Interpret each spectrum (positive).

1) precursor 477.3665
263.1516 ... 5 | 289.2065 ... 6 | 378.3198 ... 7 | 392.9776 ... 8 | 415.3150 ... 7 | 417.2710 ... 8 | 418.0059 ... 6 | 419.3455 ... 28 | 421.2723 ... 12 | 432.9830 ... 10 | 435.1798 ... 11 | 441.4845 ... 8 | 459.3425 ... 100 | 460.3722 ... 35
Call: Tentative composition C28H49N2O4+. A better scan would help confirm this. Retention time: 38.1 min.

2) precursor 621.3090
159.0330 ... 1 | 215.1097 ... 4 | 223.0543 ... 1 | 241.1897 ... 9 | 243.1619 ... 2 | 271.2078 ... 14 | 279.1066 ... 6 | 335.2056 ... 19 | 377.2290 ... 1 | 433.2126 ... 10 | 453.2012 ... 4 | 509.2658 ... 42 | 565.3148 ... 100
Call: Composition C33H51O7P2+; not identified further. A better scan would help confirm this. Retention time: 38.1 min.

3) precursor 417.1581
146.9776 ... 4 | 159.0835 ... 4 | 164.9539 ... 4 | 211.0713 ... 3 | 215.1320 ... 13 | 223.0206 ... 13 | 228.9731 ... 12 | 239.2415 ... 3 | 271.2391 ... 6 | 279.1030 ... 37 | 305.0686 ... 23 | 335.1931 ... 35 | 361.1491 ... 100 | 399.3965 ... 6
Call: Tentative composition C19H31O6P2+. A better scan would help confirm this. Much of the strong signal is not assigned to this ion. Retention time: 38.1 min.

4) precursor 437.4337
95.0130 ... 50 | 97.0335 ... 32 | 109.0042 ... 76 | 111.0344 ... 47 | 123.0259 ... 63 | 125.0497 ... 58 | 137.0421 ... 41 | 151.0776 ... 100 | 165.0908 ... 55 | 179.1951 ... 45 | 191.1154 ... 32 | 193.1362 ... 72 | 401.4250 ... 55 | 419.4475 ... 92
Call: Composition C29H57O2+; not identified further. A better scan would help confirm this. Much of the strong signal is not assigned to this ion. Retention time: 38.2 min.

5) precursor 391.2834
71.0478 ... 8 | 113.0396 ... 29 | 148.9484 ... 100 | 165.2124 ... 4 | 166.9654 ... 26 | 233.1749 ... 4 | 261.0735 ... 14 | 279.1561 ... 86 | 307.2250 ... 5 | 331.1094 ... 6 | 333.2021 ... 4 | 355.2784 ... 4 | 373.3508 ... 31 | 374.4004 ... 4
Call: Likely formula C24H38O4 ([M+H]+, ion C24H39O4+). Much of the strong signal is not assigned to this ion. Retention time: 38.4 min.

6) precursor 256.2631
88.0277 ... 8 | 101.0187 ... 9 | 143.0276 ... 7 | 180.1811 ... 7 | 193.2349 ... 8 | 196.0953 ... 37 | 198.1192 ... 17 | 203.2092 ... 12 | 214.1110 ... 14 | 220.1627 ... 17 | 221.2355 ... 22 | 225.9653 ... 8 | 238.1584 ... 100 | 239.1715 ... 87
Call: Tentative composition C16H34NO+. Much of the strong signal is not assigned to this ion. Retention time: 38.4 min.

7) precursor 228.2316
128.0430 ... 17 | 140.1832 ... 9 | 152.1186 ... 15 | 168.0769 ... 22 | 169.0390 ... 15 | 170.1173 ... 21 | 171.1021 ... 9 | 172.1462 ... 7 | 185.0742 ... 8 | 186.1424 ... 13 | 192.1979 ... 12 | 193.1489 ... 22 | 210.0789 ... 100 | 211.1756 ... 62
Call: Tentative composition C14H30NO+. Much of the strong signal is not assigned to this ion. Retention time: 38.6 min.

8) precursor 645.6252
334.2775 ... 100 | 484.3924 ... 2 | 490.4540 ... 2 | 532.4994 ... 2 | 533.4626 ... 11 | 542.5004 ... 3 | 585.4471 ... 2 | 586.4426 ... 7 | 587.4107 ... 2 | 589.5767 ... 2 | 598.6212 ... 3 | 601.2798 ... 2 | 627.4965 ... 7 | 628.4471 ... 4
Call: Tentative composition C40H82N2NaO2+. Another ion of the same compound would help confirm this. Much of the strong signal is not assigned to this ion. Retention time: 39.0 min.

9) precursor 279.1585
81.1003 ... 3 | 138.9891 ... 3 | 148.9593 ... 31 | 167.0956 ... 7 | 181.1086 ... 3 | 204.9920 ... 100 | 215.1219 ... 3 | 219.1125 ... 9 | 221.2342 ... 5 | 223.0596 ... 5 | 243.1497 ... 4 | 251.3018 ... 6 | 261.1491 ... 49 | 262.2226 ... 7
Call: Tentative composition C16H23O4+. Much of the strong signal is not assigned to this ion. Retention time: 39.0 min.

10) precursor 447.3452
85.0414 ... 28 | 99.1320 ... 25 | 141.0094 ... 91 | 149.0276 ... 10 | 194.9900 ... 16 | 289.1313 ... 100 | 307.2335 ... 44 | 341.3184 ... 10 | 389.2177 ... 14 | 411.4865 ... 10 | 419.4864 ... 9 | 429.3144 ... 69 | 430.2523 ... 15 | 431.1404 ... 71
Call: Tentative composition C28H47O4+. Much of the strong signal is not assigned to this ion. Retention time: 39.1 min.

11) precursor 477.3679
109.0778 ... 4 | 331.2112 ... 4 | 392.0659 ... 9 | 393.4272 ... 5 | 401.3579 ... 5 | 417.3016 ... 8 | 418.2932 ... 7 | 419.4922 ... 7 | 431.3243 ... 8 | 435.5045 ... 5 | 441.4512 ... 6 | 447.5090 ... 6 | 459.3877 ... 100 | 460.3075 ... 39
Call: Tentative composition C28H49N2O4+. A better scan would help confirm this. Retention time: 39.1 min.

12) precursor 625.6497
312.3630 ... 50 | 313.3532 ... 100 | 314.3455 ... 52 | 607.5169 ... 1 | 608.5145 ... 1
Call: Tentative composition C40H83N2O2+. The selected precursor is its M+2 isotope peak. Retention time: 39.2 min.

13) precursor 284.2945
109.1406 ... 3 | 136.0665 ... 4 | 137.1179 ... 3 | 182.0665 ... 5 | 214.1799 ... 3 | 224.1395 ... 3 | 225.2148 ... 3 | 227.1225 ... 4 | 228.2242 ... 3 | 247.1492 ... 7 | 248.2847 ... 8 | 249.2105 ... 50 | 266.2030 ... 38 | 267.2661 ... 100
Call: Tentative composition C18H38NO+. Retention time: 39.3 min.

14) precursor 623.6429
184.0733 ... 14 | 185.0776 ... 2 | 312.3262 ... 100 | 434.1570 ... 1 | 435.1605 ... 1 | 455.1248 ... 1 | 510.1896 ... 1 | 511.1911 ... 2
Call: The ion at 312.3262 would be the monomer if this is a proton-bound dimer. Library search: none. Ranked ion formulas (unconfirmed): C40H83N2O2+, score 0.27. Retention time: 39.4 min.

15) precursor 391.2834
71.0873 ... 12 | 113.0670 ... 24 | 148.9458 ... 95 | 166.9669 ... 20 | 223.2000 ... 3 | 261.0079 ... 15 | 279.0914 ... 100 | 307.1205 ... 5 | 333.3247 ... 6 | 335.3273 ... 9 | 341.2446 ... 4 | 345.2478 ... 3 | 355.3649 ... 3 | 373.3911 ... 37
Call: Tentative composition C24H39O4+. Much of the strong signal is not assigned to this ion. Retention time: 39.5 min.

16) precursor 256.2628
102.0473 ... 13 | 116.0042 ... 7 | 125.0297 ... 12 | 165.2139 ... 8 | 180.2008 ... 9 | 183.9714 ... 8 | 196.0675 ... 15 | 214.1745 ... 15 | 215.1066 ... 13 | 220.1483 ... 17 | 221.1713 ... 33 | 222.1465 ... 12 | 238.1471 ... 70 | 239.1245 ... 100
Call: Tentative composition C16H34NO+. Much of the strong signal is not assigned to this ion. Retention time: 39.5 min.

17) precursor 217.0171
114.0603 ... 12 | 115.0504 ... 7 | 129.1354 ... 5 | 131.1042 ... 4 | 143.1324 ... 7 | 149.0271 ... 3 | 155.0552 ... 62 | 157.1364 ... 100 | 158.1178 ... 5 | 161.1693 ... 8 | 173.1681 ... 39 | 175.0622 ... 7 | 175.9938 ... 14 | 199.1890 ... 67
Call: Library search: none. No formula scored well. Retention time: 39.5 min.

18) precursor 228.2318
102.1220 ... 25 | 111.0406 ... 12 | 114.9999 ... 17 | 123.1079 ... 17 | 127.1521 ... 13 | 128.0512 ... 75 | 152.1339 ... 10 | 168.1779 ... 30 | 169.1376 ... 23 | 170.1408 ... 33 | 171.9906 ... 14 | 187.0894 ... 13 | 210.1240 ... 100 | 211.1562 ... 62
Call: Tentative composition C14H30NO+. Much of the strong signal is not assigned to this ion. Retention time: 39.6 min.

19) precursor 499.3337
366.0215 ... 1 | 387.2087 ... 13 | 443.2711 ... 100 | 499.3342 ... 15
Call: Tentative composition C31H48O3P+. Likely class: Benzene and substituted derivatives. Estimated probability 0.59. Retention time: 39.7 min.
Annotated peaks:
m/z 387.2087 C23H32O3P+
m/z 443.2711 C27H40O3P+ (loss of C4H8)
m/z 499.3342 C31H48O3P+ precursor

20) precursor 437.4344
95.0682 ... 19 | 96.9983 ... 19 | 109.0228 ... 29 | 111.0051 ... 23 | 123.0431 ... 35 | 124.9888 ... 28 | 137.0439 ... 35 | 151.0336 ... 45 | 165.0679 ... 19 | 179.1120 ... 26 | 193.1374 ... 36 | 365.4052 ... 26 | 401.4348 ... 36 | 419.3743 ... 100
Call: Composition C29H57O2+; not identified further. A better scan would help confirm this. Much of the strong signal is not assigned to this ion. Retention time: 39.8 min.

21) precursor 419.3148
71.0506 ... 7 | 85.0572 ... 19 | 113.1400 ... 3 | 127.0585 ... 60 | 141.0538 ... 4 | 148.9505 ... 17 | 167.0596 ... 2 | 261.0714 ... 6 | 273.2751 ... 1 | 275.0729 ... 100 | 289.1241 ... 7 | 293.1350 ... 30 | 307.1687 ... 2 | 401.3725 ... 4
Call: Tentative composition C26H43O4+. A better scan would help confirm this. Much of the strong signal is not assigned to this ion. Retention time: 39.8 min.

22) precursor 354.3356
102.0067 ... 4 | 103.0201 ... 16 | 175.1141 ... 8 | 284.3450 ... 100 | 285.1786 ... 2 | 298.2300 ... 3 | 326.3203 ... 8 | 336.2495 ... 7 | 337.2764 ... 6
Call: Tentative composition C22H44NO2+. Retention time: 39.9 min.

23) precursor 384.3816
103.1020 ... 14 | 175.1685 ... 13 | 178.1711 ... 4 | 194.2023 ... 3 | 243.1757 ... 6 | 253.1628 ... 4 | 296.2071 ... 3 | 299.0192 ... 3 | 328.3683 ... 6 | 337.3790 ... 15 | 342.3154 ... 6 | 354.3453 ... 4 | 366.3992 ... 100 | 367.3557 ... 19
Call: Composition C24H50NO2+; not identified further. A better scan would help confirm this. Much of the strong signal is not assigned to this ion. Retention time: 40.0 min.

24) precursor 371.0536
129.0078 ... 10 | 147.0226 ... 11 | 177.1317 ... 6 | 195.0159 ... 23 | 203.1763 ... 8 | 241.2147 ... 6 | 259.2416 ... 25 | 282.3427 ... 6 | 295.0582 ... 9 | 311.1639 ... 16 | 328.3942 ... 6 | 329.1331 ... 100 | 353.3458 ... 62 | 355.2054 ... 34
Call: Likely metal adduct ion. A better scan would help confirm this. Estimated probability 0.76. Retention time: 40.1 min.

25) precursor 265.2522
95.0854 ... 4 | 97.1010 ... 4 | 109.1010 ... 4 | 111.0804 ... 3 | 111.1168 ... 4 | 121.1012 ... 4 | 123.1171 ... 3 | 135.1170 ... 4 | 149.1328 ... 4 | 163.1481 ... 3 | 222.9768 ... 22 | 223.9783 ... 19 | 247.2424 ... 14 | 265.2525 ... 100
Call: Composition C18H33O+; not identified further. Likely class: Fatty Acyls. Estimated probability 1.00. Retention time: 40.1 min.
Annotated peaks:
m/z 95.0854 C7H11+
m/z 97.1010 C7H13+
m/z 109.1010 C8H13+
m/z 111.0804 C7H11O+
m/z 111.1168 C8H15+
m/z 121.1012 C9H13+
m/z 123.1171 C9H15+
m/z 135.1170 C10H15+
m/z 149.1328 C11H17+
m/z 163.1481 C12H19+
m/z 247.2424 C18H31+ (loss of H2O)
m/z 265.2525 C18H33O+ precursor

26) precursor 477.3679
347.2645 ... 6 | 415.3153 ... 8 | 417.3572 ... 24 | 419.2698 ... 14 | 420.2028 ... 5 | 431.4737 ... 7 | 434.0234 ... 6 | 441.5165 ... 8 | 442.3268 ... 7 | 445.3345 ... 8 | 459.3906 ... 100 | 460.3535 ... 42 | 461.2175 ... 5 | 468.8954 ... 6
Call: Tentative composition C28H49N2O4+. A better scan would help confirm this. Retention time: 40.2 min.

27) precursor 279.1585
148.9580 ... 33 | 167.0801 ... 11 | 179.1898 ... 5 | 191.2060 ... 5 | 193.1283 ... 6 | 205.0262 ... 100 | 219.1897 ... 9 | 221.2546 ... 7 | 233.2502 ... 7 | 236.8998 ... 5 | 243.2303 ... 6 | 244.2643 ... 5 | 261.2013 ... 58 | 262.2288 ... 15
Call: Tentative composition C16H23O4+. A better scan would help confirm this. Much of the strong signal is not assigned to this ion. Retention time: 40.2 min.

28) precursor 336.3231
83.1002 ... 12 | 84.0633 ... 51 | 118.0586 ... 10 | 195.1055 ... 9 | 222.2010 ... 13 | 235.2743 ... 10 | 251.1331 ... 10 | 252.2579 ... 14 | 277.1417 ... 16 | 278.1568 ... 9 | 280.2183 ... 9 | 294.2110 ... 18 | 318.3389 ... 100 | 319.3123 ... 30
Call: Tentative composition C20H43NNaO+. Another ion of the same compound would help confirm this. Retention time: 40.2 min.

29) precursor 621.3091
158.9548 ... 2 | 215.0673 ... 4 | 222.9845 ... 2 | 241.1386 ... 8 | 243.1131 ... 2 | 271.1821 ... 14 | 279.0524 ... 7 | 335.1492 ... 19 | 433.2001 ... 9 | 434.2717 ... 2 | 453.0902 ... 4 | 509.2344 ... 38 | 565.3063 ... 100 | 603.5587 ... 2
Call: Composition C33H51O7P2+; not identified further. A better scan would help confirm this. Retention time: 40.3 min.

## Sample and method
Organism or sample type: Homo sapiens
MS platform: LTQ Orbitrap Velos
Material: Calu-3 2B4 cells
Treatment: MERS-CoV delta16 mutant infection
Method: lipidomics, positive mode
Time: 7 hours
Dataset: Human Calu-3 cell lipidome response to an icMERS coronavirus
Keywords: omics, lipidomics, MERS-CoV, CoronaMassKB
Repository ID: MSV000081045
